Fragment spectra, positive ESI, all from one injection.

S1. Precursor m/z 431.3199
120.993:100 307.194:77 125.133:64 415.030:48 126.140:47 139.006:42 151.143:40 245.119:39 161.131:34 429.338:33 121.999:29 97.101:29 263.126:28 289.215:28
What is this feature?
Fragments with one fitting formula: 125.133 C9H17+, 97.101 C7H13+. Retention time: 7.9 min.

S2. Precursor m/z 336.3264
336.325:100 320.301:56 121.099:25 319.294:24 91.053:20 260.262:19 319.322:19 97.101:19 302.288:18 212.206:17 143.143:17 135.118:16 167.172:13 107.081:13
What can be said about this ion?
Tentative composition C22H42NO+. Retention time: 7.9 min.

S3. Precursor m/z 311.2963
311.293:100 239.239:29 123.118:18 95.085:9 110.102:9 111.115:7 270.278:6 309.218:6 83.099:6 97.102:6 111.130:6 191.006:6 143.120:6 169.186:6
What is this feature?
Tentative composition C20H39O2+. A better scan would help confirm this. Retention time: 8.0 min.

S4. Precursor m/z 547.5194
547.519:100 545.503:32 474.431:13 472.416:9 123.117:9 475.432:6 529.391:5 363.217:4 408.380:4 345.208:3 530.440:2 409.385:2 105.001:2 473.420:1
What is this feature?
Tentative composition C35H67N2O2+. Retention time: 8.0 min.

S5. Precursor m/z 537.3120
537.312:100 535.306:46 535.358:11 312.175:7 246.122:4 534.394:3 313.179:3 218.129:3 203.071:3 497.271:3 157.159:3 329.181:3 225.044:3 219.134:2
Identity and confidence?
Tentative composition C31H47NaO4P+. This ion alone may not settle the call. Retention time: 8.1 min.

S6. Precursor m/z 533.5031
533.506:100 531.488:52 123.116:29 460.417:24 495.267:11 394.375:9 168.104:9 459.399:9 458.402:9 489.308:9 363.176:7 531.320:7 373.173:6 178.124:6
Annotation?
Fragments with one fitting formula: 123.116 C9H15+. Ranked ion formulas (unconfirmed): C34H65N2O2+ 0.15. Retention time: 7.8 min.

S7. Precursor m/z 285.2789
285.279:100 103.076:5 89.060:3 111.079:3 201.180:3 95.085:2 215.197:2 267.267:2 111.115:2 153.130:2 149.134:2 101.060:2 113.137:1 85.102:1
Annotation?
The ion is C18H37O2+. Retention time: 8.1 min.

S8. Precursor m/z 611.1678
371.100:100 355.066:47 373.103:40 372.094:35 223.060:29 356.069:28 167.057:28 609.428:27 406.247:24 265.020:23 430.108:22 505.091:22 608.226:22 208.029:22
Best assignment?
Reads as siloxane background ion. A better scan would help confirm this. Confidence 0.93. Retention time: 8.0 min.

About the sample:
Source: Homo sapiens
Acquired on: maXis
Preparation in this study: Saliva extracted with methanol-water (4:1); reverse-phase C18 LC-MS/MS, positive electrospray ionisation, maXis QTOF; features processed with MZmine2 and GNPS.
Dentition stage: Primary
Extract: methanol-water (4:1)
Clinical group: healthy, caries free
Method: C18 reverse phase, ESI positive, maXis
Material: saliva
Data set: Children Saliva
Keywords: Saliva Childhood Caries Health
Repository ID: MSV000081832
